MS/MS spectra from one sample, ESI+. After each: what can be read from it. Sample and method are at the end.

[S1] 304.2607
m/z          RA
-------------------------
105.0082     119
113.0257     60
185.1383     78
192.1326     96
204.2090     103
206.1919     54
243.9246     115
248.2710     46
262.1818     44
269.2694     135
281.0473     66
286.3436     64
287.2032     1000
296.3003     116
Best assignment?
Best ion formula, uncertain: C18H35NNaO+. This ion alone may not settle the call. Some main peaks are unassigned, so the spectrum may be mixed. Retention time: 2605 s.

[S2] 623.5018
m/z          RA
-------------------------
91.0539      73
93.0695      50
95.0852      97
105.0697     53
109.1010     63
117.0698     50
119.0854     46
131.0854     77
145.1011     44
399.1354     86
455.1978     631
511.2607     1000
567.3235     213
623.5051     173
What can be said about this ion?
Composition C41H67O4+; not identified further. This scan alone may not settle the call. Some main peaks are unassigned, so the spectrum may be mixed. Retention time: 2608 s.

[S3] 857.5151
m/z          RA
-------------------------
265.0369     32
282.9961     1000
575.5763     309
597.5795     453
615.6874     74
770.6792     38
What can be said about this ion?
Best ion formula, uncertain: C43H79NaO13P+. This scan alone may not settle the call. Retention time: 2612 s.

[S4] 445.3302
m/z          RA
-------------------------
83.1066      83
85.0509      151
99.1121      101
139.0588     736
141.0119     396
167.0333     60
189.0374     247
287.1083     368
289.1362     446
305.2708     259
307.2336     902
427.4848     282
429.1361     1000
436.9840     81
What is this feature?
Best ion formula, uncertain: C28H45O4+. This scan alone may not settle the call. Some main peaks are unassigned, so the spectrum may be mixed. Retention time: 2615 s.

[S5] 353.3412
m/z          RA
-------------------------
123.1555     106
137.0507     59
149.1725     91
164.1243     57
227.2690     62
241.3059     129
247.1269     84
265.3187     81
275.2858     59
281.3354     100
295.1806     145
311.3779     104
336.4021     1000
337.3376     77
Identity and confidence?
Best ion formula, uncertain: C23H45O2+. This scan alone may not settle the call. Some main peaks are unassigned, so the spectrum may be mixed. Retention time: 2616 s.

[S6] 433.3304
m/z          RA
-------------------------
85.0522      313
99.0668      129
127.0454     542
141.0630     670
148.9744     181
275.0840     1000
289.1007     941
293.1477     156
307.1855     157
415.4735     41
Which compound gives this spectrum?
Best ion formula, uncertain: C27H45O4+. This scan alone may not settle the call. Some main peaks are unassigned, so the spectrum may be mixed. Retention time: 2618 s.

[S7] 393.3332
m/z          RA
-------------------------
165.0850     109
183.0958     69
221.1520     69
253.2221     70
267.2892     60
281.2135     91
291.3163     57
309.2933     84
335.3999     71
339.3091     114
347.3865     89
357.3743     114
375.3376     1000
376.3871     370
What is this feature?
Best ion formula, uncertain: C25H45O3+. This scan alone may not settle the call. Some main peaks are unassigned, so the spectrum may be mixed. Retention time: 2622 s.

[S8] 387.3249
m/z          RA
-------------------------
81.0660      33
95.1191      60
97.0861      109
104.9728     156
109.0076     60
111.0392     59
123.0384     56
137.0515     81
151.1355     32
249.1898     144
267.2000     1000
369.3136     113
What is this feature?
Composition C26H43O2+; not identified further. This scan alone may not settle the call. Some main peaks are unassigned, so the spectrum may be mixed. Retention time: 2639 s.

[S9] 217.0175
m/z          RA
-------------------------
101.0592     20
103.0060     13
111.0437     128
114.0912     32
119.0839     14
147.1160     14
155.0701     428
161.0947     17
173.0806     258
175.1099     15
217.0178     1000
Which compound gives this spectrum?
Low-mass fragments fit 111.0437 C6H7O2+. Retention time: 2640 s.

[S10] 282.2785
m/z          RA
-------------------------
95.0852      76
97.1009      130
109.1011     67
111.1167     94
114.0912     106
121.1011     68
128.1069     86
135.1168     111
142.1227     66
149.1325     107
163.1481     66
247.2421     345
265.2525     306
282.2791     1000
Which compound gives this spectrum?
A weak lead: FA 18:1 amide, C18H35NO, [M+H]+. Retention time: 2643 s.
Peak formulas, by exact mass: 95.0852 C7H11+; 97.1009 C7H13+; 109.1011 C8H13+; 111.1167 C8H15+; 114.0912 C6H12NO+; 121.1011 C9H13+; 128.1069 C7H14NO+; 135.1168 C10H15+; 142.1227 C8H16NO+; 149.1325 C11H17+; 247.2421 C18H31+; 265.2525 C18H33O+; 282.2791 precursor

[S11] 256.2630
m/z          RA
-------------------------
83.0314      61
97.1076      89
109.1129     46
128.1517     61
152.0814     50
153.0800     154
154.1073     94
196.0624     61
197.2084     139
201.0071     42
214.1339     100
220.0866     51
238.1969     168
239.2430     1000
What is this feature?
Best ion formula, uncertain: C16H34NO+. Some main peaks are unassigned, so the spectrum may be mixed. Retention time: 2647 s.

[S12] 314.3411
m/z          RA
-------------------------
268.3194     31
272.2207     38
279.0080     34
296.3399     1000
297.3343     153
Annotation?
Best ion formula, uncertain: C20H44NO+. Some main peaks are unassigned, so the spectrum may be mixed. Retention time: 2648 s.

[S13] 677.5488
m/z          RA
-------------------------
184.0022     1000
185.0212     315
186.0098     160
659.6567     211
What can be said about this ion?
Likely inorganic or metal-containing ion. This scan alone may not settle the call. Retention time: 2662 s.

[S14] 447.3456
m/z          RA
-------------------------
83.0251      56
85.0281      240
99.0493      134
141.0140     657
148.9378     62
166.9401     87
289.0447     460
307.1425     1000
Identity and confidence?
Best ion formula, uncertain: C28H47O4+. This scan alone may not settle the call. Some main peaks are unassigned, so the spectrum may be mixed. Retention time: 2669 s.

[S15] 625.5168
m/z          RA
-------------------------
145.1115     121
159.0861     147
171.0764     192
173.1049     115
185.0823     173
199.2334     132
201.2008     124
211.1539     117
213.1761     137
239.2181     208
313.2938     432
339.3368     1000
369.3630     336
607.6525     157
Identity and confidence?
Composition C41H69O4+; not identified further. This scan alone may not settle the call. Some main peaks are unassigned, so the spectrum may be mixed. Retention time: 2671 s.

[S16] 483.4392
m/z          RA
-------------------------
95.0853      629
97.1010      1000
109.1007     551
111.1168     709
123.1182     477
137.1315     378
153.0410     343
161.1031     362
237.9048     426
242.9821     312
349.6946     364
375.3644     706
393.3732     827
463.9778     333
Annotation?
Best ion formula, uncertain: C30H59O4+. This scan alone may not settle the call. Retention time: 2671 s.
Peak formulas, by exact mass: 95.0853 C7H11+; 97.1010 C7H13+; 109.1007 C8H13+; 111.1168 C8H15+; 137.1315 C10H17+; 393.3732 C26H49O2+
Ranked candidates for C30H58O4 [M+H]+: CCCCCCCCCCC(O)C1CCC(C2CCC(C(O)CCCCCCCCCC)O2)O1: 0.06; dimethyl octacosanedioate, COC(=O)CCCCCCCCCCCCCCCCCCCCCCCCCCC(=O)OC: 0.03; 29-methoxy-29-oxononacosanoic acid, COC(=O)CCCCCCCCCCCCCCCCCCCCCCCCCCCC(=O)O: 0.03; none of these: 0.88

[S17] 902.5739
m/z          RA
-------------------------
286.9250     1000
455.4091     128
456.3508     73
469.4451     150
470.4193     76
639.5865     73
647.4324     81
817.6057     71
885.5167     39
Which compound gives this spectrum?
Best ion formula, uncertain: C47H85NO13P+. This ion alone may not settle the call. Some main peaks are unassigned, so the spectrum may be mixed. Retention time: 2677 s.

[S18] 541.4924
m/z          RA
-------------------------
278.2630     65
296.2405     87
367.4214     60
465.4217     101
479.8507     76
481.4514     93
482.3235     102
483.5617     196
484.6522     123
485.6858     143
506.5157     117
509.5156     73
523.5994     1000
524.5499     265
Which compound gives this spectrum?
Best ion formula, uncertain: C32H65N2O4+. This scan alone may not settle the call. Some main peaks are unassigned, so the spectrum may be mixed. Retention time: 2680 s.

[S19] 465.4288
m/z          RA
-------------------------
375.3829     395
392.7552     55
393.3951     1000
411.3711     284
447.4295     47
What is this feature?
Best ion formula, uncertain: C30H57O3+. This ion alone may not settle the call. Some main peaks are unassigned, so the spectrum may be mixed. Retention time: 2681 s.

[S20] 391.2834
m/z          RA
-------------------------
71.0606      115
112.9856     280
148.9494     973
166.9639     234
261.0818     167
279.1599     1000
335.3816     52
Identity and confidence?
Ion C24H39O4+, likely [M+H]+ of C24H38O4; structure open. Some main peaks are unassigned, so the spectrum may be mixed. Retention time: 2682 s.

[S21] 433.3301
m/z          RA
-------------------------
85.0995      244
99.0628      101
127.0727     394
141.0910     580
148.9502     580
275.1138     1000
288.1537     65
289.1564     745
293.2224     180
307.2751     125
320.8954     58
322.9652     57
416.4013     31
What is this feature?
Best ion formula, uncertain: C27H45O4+. This scan alone may not settle the call. Some main peaks are unassigned, so the spectrum may be mixed. Retention time: 2688 s.

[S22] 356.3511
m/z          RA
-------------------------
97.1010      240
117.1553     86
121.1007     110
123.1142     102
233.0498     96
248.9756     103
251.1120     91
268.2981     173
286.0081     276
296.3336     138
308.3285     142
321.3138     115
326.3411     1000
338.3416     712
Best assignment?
Composition C22H46NO2+; not identified further. This scan alone may not settle the call. Retention time: 2690 s.
Peak formulas, by exact mass: 97.1010 C7H13+; 121.1007 C9H13+; 321.3138 C22H41O+; 326.3411 C21H44NO+; 338.3416 C22H44NO+

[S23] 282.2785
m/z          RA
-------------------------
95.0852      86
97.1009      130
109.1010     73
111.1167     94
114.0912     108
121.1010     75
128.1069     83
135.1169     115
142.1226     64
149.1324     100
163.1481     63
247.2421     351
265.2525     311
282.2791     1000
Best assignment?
A weak lead: FA 18:1 amide, C18H35NO, [M+H]+. Retention time: 2709 s.
Peak formulas, by exact mass: 95.0852 C7H11+; 97.1009 C7H13+; 109.1010 C8H13+; 111.1167 C8H15+; 114.0912 C6H12NO+; 121.1010 C9H13+; 128.1069 C7H14NO+; 135.1169 C10H15+; 142.1226 C8H16NO+; 149.1324 C11H17+; 247.2421 C18H31+; 265.2525 C18H33O+; 282.2791 precursor

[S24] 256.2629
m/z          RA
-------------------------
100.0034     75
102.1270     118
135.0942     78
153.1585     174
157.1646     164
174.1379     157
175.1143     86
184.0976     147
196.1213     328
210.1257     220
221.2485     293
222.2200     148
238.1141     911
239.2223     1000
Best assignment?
Best ion formula, uncertain: C16H34NO+. Some main peaks are unassigned, so the spectrum may be mixed. Retention time: 2715 s.

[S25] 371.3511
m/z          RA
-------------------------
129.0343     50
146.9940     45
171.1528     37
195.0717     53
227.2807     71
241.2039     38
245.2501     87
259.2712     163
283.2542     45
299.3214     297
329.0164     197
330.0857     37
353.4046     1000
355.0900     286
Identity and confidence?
Best ion formula, uncertain: C23H47O3+. This ion alone may not settle the call. Some main peaks are unassigned, so the spectrum may be mixed. Retention time: 2723 s.

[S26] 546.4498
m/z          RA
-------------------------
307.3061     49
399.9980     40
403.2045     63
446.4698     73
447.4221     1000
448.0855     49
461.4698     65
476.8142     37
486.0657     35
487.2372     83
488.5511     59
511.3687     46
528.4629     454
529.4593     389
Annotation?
Best ion formula, uncertain: C34H60NO4+. This scan alone may not settle the call. Retention time: 2729 s.

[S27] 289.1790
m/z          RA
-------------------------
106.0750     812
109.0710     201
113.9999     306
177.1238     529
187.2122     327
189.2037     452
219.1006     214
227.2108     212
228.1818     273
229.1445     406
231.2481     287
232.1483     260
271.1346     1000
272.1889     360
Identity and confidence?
Best ion formula, uncertain: C18H25O3+. This scan alone may not settle the call. Some main peaks are unassigned, so the spectrum may be mixed. Retention time: 2733 s.

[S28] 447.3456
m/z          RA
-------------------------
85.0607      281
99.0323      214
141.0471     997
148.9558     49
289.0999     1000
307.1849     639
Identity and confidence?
Best ion formula, uncertain: C28H47O4+. This scan alone may not settle the call. Some main peaks are unassigned, so the spectrum may be mixed. Retention time: 2734 s.

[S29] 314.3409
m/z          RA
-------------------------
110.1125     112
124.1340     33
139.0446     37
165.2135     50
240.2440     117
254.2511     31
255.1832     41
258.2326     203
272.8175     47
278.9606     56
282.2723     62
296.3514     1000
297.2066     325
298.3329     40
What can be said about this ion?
Best ion formula, uncertain: C20H44NO+. Some main peaks are unassigned, so the spectrum may be mixed. Retention time: 2739 s.

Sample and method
Sample origin: Homo sapiens
Acquired on: LTQ Orbitrap Velos
Treatment: mock infection
Time: 18 hours
Material: Calu-3 2B4 cells
Method: lipidomics, positive mode
Project: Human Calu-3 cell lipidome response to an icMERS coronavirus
